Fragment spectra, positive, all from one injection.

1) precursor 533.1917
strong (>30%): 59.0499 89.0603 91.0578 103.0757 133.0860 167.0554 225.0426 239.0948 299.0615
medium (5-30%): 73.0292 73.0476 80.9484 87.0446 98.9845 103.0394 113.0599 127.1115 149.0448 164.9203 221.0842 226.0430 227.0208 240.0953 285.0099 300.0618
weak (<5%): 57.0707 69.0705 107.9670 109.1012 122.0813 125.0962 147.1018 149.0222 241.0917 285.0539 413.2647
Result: By mass alone: 103.0394 C4H7O3+, 89.0603 C4H9O2+, 87.0446 C4H7O2+, 73.0292 C3H5O2+, 59.0499 C3H7O+. Possible markers: 89.0603 (polyethylene glycol unit). Eluted at 3.1 min.

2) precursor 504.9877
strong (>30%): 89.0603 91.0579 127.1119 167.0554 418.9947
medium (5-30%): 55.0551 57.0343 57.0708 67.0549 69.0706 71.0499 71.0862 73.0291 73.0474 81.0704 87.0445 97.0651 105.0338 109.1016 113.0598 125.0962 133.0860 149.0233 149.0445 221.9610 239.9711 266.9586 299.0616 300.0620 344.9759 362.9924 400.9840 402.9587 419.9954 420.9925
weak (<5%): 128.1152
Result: By mass alone: 89.0603 C4H9O2+, 87.0445 C4H7O2+, 73.0291 C3H5O2+, 71.0862 C5H11+, 69.0706 C5H9+, 67.0549 C5H7+, 57.0708 C4H9+, 57.0343 C3H5O+, 55.0551 C4H7+. Possible markers: 89.0603 (polyethylene glycol unit). Eluted at 3.1 min.

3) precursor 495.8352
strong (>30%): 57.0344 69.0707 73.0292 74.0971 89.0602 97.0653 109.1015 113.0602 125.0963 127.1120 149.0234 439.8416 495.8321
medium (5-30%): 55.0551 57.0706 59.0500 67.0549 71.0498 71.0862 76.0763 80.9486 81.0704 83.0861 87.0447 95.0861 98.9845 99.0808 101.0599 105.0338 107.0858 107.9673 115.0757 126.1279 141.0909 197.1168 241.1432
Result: By mass alone: 126.1279 C8H16N+, 89.0602 C4H9O2+, 87.0447 C4H7O2+, 83.0861 C6H11+, 76.0763 C3H10NO+, 74.0971 C4H12N+, 73.0292 C3H5O2+, 71.0862 C5H11+, 69.0707 C5H9+, 67.0549 C5H7+, 59.0500 C3H7O+, 57.0706 C4H9+, 57.0344 C3H5O+, 55.0551 C4H7+. Possible markers: 89.0602 (polyethylene glycol unit). Eluted at 3.1 min.

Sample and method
Organism or sample type: Theonella swinhoei
Instrument: Q Exactive
Study design: Extracts of whole Theonella swinhoei (yellow chemotype) sponge were compared with two Entotheonella-enriched cell fractions obtained by differential centrifugation. The aim is to link the sponge's polyketides and modified peptides to the Entotheonella symbiont.
Strain: yellow chemotype
Study: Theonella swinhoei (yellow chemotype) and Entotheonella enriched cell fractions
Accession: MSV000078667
